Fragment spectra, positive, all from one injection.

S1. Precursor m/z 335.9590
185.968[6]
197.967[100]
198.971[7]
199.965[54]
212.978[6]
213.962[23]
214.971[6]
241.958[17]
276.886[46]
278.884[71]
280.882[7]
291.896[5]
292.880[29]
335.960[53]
Reads as inorganic or metal-containing ion. (p = 0.80). Retention time: 132 s.

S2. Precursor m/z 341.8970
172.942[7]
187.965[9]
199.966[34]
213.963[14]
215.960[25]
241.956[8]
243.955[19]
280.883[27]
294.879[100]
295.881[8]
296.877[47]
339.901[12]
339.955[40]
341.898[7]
Reads as inorganic or metal-containing ion. (p = 0.80). Retention time: 209 s.

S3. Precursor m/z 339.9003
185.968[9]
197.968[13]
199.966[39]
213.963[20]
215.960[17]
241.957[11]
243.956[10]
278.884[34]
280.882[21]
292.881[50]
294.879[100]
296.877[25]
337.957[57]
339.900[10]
Reads as inorganic or metal-containing ion. (p = 0.80). Retention time: 211 s.

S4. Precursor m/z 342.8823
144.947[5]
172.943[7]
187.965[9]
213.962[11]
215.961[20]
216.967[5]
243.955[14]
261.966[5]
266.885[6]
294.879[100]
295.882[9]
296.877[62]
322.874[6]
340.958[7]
Reads as inorganic or metal-containing ion. (p = 0.80). Retention time: 211 s.

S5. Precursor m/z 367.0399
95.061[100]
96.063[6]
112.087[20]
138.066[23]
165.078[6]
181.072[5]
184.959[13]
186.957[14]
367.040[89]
Tentatively O=C(NCCc1cnc[nH]1)C(Cc1ccc(O)c(Br)c1)=NO (C14H15BrN4O3, [M+H]+). (p = 0.55). Retention time: 245 s.
Annotated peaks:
- 95.061 C5H7N2+
- 112.087 C5H10N3+
- 138.066 C6H8N3O+
- 165.078 C7H9N4O+
- 181.072 C7H9N4O2+ (loss of C7H7BrO)
- 184.959 C7H6BrO+ (loss of C7H10N4O2)
- 367.040 C14H16BrN4O3+ (precursor)
Structure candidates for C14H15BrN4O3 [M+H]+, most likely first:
- O=C(NCCc1cnc[nH]1)C(Cc1ccc(O)c(Br)c1)=NO, p=55%
- not listed, p=45%

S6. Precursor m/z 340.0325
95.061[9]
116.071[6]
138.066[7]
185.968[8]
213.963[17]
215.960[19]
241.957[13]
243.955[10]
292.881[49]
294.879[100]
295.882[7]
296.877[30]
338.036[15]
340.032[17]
Low-mass fragments fit 116.071 C5H10NO2+, 95.061 C5H7N2+. No confident formula. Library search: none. Retention time: 268 s.

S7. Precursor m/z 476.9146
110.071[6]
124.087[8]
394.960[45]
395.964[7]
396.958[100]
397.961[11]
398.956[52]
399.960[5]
Reads as inorganic or metal-containing ion. (p = 0.80). Retention time: 272 s.

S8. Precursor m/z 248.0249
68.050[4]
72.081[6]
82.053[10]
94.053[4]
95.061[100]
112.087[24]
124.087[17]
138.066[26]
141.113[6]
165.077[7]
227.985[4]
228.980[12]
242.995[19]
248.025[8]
Candidate ion formulas, none certain: C8H11ClN3O2S+ 0.26. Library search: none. Retention time: 284 s.

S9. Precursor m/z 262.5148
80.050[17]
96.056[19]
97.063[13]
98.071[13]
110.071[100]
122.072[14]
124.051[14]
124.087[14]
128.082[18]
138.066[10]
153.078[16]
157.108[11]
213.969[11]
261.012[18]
No confident formula. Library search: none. Retention time: 300 s.

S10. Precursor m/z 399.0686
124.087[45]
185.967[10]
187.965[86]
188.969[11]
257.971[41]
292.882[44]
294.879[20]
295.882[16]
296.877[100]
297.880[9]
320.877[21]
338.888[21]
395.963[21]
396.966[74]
Reads as inorganic or metal-containing ion. (p = 0.80). Retention time: 315 s.

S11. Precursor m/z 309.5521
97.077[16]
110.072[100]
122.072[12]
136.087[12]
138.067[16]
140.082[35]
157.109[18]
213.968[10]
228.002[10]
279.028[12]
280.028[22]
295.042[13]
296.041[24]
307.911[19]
Low-mass fragments fit 97.077 C5H9N2+. No confident formula. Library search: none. Retention time: 317 s.

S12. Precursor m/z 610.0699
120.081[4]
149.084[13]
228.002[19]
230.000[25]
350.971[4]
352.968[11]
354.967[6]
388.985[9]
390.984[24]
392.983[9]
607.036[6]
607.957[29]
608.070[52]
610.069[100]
Low-mass fragments fit 120.081 C8H10N+. No confident formula. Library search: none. Retention time: 330 s.

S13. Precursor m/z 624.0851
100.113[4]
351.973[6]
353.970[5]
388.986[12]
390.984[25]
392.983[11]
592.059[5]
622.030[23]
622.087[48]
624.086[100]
Neutral losses: CH4O to 592.059. Low-mass fragments fit 100.113 C6H14N+. No confident formula. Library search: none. Retention time: 344 s.

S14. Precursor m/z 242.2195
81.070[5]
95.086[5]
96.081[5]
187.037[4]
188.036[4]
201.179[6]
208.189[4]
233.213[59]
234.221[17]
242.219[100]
No confident formula. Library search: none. Retention time: 368 s.

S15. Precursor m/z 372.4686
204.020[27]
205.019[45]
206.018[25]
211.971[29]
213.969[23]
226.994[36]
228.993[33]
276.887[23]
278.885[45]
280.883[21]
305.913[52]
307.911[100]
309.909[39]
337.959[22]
No confident formula. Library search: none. Retention time: 374 s.

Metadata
Source: Pseudoceratina (sponge)
Study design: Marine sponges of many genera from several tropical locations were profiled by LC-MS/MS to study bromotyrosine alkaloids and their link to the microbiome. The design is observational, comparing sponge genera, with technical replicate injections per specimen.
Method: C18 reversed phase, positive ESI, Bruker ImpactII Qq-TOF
Material: frozen sponge tissue
Extract: dichloromethane-methanol (1:1)
Dataset: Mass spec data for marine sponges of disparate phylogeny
Keywords: Marine sponge, Natural products
